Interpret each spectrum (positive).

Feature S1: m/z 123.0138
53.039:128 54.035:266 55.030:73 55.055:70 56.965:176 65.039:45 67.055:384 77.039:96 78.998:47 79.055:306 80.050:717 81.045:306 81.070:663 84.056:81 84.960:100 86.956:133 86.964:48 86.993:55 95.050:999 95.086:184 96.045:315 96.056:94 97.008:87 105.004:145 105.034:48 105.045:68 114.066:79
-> Losses from the precursor: H2O to 105.004. Fragments with one fitting formula: 77.039 C6H5+. No confident formula. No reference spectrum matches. RT 3.8 min.

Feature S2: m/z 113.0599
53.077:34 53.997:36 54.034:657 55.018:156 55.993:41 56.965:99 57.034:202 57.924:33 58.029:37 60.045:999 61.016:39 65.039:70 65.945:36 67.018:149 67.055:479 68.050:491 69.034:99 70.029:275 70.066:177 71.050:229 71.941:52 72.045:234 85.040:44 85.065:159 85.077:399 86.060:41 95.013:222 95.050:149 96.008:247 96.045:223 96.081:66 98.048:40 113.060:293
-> Losses from the precursor: CO to 85.065, C2H2O to 71.050, CH2O2 to 67.055, C2H6O to 67.018. Fragments with one fitting formula: 95.050 C6H7O+, 85.065 C5H9O+, 72.045 C3H6NO+, 71.050 C4H7O+, 70.029 C3H4NO+, 69.034 C4H5O+, 68.050 C4H6N+, 67.055 C5H7+, 67.018 C4H3O+, 65.039 C5H5+, 57.034 C3H5O+, 55.018 C3H3O+, 54.034 C3H4N+. No confident formula. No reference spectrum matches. RT 3.8 min.

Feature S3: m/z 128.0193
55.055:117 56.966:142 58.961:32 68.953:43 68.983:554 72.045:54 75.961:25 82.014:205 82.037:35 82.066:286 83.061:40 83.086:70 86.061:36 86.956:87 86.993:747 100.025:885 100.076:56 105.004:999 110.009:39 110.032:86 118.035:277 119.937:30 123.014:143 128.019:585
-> Likely magnesium adduct ion: MgC3H6NO3+. RT 3.8 min.

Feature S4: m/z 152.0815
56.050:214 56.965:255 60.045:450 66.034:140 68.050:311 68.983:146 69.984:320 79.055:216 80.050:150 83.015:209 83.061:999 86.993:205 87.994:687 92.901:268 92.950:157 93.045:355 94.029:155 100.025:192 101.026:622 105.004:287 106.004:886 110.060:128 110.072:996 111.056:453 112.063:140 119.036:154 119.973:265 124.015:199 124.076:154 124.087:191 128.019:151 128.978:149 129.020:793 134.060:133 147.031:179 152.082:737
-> Ion formula probably C7H10N3O+. RT 3.8 min.

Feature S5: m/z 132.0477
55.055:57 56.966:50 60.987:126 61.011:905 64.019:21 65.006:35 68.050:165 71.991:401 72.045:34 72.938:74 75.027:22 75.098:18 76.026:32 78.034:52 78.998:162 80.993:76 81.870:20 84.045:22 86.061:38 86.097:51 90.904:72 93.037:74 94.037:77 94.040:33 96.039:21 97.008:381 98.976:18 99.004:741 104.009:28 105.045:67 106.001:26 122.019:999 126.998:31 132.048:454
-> Ion formula probably C5H10NOS+. May be an in-source fragment. RT 3.8 min.

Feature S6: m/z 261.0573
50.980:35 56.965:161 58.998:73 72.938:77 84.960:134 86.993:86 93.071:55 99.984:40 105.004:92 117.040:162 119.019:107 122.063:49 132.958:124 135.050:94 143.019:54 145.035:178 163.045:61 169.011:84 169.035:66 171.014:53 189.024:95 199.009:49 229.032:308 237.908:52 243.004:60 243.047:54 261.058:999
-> Likely formula C8H14O8 ([M+Na]+, ion C8H14NaO8+). RT 3.9 min.

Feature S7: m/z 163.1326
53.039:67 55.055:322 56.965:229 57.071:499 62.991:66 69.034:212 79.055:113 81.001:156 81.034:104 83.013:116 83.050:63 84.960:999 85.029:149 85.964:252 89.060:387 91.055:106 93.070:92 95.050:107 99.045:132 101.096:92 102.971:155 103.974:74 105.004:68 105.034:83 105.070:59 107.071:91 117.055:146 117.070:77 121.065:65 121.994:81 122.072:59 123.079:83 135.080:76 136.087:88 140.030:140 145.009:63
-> Likely formula C8H18O3 ([M+H]+, ion C8H19O3+). RT 3.9 min.

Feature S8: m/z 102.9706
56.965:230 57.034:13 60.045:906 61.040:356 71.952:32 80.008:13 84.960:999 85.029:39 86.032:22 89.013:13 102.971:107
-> Likely calcium adduct ion: CaC2H2NNa+. RT 3.9 min.

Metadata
Source: Arabidopsis thaliana
Instrument: Q Exactive
Run details: extract: methanol-water (1:1); time: 0 h after wounding; treatment: wounding; material: leaves; setting: far-red enriched light; genotype: wild type (Col); method: C18 reverse phase, positive ESI, Q Exactive
Title: Athaliana WT mutant 0-6h positive mode
